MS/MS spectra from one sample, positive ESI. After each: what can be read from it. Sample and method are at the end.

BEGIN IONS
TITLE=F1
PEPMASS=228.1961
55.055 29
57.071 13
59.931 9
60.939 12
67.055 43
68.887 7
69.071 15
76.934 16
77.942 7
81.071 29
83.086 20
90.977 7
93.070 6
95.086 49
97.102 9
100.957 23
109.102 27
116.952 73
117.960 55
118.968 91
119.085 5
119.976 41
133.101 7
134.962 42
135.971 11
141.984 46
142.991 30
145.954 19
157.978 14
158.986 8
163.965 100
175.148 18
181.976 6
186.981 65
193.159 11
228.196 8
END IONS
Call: The ion is C13H26NO2+. This scan alone may not settle the call. Some main peaks are unassigned, so the spectrum may be mixed. RT = 14.6 min

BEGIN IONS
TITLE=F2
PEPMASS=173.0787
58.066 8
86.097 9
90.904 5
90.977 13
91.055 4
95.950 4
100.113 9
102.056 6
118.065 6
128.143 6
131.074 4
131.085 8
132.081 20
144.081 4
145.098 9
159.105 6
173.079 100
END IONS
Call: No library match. No formula scored well. RT = 14.6 min

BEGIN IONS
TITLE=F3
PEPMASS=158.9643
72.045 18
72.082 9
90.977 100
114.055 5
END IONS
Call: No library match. No formula scored well. RT = 14.6 min

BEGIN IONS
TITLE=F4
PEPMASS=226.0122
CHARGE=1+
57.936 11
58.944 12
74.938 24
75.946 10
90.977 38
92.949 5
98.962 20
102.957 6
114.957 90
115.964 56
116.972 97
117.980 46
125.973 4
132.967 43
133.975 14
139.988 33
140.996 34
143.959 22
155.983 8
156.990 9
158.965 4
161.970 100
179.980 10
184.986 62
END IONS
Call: Reads as inorganic or metal-containing ion. (p = 0.80). RT = 14.6 min

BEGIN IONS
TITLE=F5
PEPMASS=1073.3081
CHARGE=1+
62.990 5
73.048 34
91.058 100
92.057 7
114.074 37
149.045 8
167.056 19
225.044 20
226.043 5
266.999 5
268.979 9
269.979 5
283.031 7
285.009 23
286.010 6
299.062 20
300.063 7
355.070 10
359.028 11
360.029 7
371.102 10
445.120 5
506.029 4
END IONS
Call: Reads as siloxane background ion. This scan alone may not settle the call. (p = 0.93). RT = 14.7 min

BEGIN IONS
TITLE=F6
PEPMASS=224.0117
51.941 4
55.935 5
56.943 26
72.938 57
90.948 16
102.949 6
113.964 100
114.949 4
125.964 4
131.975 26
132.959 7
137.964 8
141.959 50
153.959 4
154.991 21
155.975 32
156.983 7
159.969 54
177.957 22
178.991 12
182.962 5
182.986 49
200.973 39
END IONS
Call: Reads as inorganic or metal-containing ion. (p = 0.80). RT = 14.7 min

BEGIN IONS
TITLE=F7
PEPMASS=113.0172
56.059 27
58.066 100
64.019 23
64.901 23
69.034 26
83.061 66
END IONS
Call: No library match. No formula scored well. RT = 14.8 min

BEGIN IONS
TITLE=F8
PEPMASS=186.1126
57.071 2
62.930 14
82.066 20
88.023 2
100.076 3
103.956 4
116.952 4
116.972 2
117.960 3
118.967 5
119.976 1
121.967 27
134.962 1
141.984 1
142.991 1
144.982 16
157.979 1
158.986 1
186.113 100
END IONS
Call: Reads as inorganic or metal-containing ion. This scan alone may not settle the call. (p = 0.78). RT = 14.8 min

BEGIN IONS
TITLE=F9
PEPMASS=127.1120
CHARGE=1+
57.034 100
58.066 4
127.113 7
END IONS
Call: Ion formula probably C8H15O+. This scan alone may not settle the call. (p = 0.89). RT = 14.8 min.
Fragment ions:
- m/z 57.034 C3H5O+
- m/z 127.113 precursor

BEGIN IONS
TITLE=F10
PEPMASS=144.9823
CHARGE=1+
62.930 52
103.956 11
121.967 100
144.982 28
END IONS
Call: Reads as inorganic or metal-containing ion. (p = 0.80). RT = 14.9 min

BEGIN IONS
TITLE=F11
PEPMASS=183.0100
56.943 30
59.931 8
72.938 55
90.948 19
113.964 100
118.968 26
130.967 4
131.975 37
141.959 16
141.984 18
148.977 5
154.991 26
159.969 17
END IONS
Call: Reads as inorganic or metal-containing ion. (p = 0.80). RT = 14.9 min

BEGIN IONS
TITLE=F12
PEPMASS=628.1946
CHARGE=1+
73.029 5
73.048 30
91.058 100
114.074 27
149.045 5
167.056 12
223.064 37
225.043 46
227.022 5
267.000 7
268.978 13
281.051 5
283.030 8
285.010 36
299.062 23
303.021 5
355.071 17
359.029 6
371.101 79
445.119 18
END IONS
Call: Reads as siloxane background ion. (p = 0.95). RT = 14.9 min

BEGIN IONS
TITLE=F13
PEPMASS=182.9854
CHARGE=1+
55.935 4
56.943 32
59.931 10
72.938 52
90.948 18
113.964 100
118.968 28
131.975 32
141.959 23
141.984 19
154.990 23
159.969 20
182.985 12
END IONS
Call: Reads as inorganic or metal-containing ion. (p = 0.80). RT = 15.0 min

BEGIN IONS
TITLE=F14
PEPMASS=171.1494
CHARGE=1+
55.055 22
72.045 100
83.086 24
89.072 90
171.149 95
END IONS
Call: C9H19N2O+; most likely C9H18N2O as [M+H]+. No structure assigned. (p = 0.90). RT = 15.0 min.
Fragment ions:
- m/z 55.055 C4H7+
- m/z 72.045 C3H6NO+
- m/z 83.086 C6H11+
- m/z 89.072 C3H9N2O+
- m/z 171.149 precursor
Chance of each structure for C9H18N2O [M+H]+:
- 3-Cyclohexyl-1,1-dimethylurea, CN(C)C(=O)NC1CCCCC1 (0.28)
- other (0.72)

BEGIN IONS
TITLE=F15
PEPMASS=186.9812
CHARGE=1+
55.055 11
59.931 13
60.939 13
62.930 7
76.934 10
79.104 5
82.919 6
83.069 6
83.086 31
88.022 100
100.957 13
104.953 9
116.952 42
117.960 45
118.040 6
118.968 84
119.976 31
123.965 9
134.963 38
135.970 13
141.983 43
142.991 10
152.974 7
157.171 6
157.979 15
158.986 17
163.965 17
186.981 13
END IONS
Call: Reads as inorganic or metal-containing ion. (p = 0.80). RT = 15.0 min

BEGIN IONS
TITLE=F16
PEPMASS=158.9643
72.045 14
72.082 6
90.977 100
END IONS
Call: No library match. No formula scored well. RT = 15.0 min

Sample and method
Organism: Mus musculus
Instrument: Q Exactive
Preparation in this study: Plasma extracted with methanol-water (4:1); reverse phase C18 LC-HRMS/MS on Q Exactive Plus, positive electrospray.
Extract: methanol-water (4:1)
Health: healthy
Material: blood plasma
Method: C18 positive, Q Exactive Plus
Treatment: antibiotics
Strain: C57Bl/6j
Title: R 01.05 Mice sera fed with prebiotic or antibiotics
